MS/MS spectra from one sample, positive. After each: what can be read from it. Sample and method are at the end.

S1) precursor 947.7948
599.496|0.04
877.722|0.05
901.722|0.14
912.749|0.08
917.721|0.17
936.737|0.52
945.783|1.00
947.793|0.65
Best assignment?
Best ion formula, uncertain: C57H107N2O8+. This ion alone may not settle the call. Eluted at 9.0 min.

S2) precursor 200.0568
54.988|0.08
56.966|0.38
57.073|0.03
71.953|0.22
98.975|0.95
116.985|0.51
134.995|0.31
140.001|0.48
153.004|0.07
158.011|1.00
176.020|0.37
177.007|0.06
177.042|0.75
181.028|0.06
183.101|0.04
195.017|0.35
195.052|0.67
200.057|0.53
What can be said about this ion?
Probably not a sample metabolite as such: calcium adduct ion, CaC7H14NO3+. Eluted at 16.5 min.

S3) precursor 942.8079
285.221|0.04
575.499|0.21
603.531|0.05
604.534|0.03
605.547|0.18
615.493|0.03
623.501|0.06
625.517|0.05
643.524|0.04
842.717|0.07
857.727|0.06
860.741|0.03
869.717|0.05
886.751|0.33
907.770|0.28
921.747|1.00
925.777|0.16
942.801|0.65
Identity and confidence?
Losses from the precursor: H2O + NH3 to 907.770, C4H8 to 886.751. Eluted at 9.8 min.

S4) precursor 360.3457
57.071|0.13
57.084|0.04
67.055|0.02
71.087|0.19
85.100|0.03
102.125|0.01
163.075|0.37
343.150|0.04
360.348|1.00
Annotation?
By mass alone: 67.055 C5H7+, 57.071 C4H9+. Eluted at 9.3 min.

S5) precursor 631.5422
133.100|0.05 = C10H13+
135.118|0.06
145.100|0.03
147.116|0.09 = C11H15+
149.132|0.04
161.130|0.08
163.144|0.06
175.149|0.03
189.164|0.04 = C14H21+
203.178|0.07 = C15H23+
229.190|0.03
263.202|0.11
287.273|0.04 = C21H35+
293.211|0.12
367.333|0.09 = C27H43+
369.349|1.00 = C27H45+
369.373|0.19 = C24H49O2+
631.547|0.29 = precursor
What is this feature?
Tentatively the lipid CE 17:4 (C44H70O2, [M+H]+). Eluted at 9.0 min.

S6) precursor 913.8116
161.131|0.01 = C12H17+
363.167|0.01
369.350|0.27
391.280|0.01
413.262|0.02
419.229|0.01
429.371|0.18
445.361|0.05 = C27H50NaO3+
449.334|0.01
475.295|0.01
478.387|0.20
492.401|0.09
629.549|0.02 = C39H74NaO4+
657.591|0.01
666.612|0.07
913.815|1.00 = precursor
Which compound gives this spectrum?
Best ion formula, uncertain: C57H110NaO6+. Eluted at 11.3 min.

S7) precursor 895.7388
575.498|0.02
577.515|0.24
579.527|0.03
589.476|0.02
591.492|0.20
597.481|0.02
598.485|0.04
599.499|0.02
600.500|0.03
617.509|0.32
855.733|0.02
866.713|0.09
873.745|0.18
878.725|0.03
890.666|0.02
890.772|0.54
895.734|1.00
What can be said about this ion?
Best ion formula, uncertain: C57H99O7+. This ion alone may not settle the call. Eluted at 9.8 min.

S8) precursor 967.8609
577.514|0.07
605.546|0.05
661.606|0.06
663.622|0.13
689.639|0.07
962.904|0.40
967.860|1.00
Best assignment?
Composition C61H116NaO6+; not identified further. This ion alone may not settle the call. Eluted at 11.7 min.

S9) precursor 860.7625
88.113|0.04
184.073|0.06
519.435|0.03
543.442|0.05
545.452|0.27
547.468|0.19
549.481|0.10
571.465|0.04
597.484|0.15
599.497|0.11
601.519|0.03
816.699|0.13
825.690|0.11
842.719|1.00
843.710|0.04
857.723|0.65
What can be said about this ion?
Best ion formula, uncertain: C54H102NO6+. This scan alone may not settle the call. Much of the strong signal is not assigned to this ion. Eluted at 9.8 min.

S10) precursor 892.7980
261.220|0.05 = C18H29O+
369.350|0.03 = C27H45+
439.376|0.03 = C27H51O4+
467.406|0.02
495.438|0.03 = C31H59O4+
573.484|0.10
575.500|0.10 = C37H67O4+
577.516|0.17 = C37H69O4+
578.519|0.05
579.529|0.15
591.493|0.03 = C37H67O5+
592.498|0.07
593.500|0.09 = C36H67NO5+•
601.516|0.29
603.530|0.06 = C39H71O4+
617.509|0.02
618.513|0.08
619.517|0.11 = C38H69NO5+•
712.639|0.09 = C43H86NO6+ loss of C12H20O
839.744|0.05 = C55H99O5+ loss of 2 H2O + NH3
857.755|0.66 = C55H101O6+ loss of H2O + NH3
875.755|0.17
892.787|1.00 = precursor
Identity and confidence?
[M+NH4]+ of C55H102O7; a weak lead is CCCCCC=CCC=CCCCCCCCC(=O)OCC(CO)OC(=O)CCCCCC(CCCCCCCCCCC)OC(=O)CCCCCCCCCCCCCCC or something close to it. Eluted at 9.6 min.

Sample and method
Source: Homo sapiens
This injection: material: plasma
Study: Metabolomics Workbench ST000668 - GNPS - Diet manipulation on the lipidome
